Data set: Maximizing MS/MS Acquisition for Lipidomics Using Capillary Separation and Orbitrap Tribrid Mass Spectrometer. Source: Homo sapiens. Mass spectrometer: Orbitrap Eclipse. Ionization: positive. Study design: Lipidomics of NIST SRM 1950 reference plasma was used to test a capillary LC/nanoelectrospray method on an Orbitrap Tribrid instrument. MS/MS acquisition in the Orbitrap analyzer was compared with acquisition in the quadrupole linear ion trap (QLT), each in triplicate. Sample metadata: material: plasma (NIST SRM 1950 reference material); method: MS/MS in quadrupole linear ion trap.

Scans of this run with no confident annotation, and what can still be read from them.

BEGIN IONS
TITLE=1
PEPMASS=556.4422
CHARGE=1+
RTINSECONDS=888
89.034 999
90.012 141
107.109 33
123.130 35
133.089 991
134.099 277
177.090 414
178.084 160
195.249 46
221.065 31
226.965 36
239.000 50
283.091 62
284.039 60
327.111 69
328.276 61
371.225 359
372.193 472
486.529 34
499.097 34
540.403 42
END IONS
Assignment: Composition C28H62NO9+; not identified further.

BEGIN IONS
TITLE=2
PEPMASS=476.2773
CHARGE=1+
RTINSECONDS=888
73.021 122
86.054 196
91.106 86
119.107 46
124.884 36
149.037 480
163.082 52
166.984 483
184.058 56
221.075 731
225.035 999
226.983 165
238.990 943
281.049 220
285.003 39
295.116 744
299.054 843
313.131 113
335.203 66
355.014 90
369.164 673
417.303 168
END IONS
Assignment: Reads as siloxane background ion. A better scan would help confirm this. Estimated probability 0.93.

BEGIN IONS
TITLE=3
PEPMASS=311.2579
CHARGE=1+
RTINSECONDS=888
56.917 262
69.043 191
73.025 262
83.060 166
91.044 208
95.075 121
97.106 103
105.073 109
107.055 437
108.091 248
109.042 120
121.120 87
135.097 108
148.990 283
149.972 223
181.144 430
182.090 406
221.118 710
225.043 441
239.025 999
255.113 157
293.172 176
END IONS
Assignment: No confident formula. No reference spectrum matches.

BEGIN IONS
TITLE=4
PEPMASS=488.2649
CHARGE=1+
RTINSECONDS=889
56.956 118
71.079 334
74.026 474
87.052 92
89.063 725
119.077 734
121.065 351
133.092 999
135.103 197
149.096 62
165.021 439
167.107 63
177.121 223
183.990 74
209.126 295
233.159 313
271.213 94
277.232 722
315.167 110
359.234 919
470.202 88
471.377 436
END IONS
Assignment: No confident formula. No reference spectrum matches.

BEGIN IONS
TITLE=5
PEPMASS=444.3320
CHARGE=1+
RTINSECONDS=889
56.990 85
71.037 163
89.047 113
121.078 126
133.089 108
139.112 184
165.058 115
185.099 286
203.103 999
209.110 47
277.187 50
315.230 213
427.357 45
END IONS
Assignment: Composition C24H46NO6+; not identified further. A better scan would help confirm this. Much of the strong signal is not assigned to this ion.

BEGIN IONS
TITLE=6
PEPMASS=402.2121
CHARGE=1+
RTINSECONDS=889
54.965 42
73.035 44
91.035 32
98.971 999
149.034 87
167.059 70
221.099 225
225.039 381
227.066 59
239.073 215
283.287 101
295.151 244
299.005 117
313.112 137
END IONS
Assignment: Reads as siloxane background ion. A better scan would help confirm this. Estimated probability 0.93.

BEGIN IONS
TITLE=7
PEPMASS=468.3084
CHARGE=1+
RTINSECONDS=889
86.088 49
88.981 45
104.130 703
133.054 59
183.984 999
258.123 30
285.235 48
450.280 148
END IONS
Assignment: Best ion formula, uncertain: C22H47NO7P+. A better scan would help confirm this. Much of the strong signal is not assigned to this ion.

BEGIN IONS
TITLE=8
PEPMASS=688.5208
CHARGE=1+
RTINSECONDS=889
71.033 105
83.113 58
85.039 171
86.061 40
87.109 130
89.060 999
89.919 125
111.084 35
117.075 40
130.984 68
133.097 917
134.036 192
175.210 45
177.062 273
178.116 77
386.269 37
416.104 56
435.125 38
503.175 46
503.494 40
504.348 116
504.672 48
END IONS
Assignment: Best ion formula, uncertain: C34H74NO12+. A better scan would help confirm this.

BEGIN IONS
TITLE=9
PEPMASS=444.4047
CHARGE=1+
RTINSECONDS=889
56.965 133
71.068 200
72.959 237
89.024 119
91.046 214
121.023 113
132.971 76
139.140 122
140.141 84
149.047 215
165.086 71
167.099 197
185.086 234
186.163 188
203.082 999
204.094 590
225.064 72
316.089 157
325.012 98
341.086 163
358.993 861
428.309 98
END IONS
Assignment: Composition C26H54NO4+; not identified further. A better scan would help confirm this. Much of the strong signal is not assigned to this ion.

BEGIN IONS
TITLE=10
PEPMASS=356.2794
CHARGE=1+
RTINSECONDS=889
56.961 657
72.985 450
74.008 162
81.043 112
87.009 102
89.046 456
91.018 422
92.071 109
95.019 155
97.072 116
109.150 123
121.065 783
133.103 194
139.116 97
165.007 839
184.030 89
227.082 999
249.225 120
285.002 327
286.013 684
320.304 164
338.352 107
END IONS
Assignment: Best ion formula, uncertain: C20H38NO4+. Much of the strong signal is not assigned to this ion.

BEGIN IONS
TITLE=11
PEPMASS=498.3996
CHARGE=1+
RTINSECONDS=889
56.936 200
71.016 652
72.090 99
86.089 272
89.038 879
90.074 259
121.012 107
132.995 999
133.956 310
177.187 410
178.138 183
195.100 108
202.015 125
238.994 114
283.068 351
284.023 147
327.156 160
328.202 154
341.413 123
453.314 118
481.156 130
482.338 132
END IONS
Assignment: Composition C25H56NO8+; not identified further. A better scan would help confirm this. Much of the strong signal is not assigned to this ion.

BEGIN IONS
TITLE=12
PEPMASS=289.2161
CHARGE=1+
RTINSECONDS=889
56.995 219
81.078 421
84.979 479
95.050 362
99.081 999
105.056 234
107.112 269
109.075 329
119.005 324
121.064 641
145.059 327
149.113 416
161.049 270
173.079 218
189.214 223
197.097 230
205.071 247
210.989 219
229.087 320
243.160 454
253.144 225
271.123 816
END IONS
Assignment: Best ion formula, uncertain: C19H29O2+.

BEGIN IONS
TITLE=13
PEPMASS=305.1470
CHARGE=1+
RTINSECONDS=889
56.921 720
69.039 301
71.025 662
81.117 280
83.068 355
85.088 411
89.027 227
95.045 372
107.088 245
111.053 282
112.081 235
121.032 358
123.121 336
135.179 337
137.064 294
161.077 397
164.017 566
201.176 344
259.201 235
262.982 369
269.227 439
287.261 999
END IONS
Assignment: Best ion formula, uncertain: C14H22N2NaO4+. This ion alone may not settle the call. Much of the strong signal is not assigned to this ion.

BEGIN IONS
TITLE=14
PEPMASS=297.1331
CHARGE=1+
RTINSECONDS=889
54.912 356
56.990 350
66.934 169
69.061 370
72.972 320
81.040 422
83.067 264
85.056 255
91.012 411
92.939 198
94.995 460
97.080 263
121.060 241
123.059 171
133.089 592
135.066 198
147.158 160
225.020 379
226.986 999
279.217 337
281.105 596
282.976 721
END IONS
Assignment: Best ion formula, uncertain: C15H21O6+. This ion alone may not settle the call. Much of the strong signal is not assigned to this ion.

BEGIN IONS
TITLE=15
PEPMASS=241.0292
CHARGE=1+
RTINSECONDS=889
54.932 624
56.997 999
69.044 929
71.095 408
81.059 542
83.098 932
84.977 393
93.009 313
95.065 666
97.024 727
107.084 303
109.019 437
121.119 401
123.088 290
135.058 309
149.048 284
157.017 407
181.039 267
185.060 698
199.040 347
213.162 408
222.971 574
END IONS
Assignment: No confident formula. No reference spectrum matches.
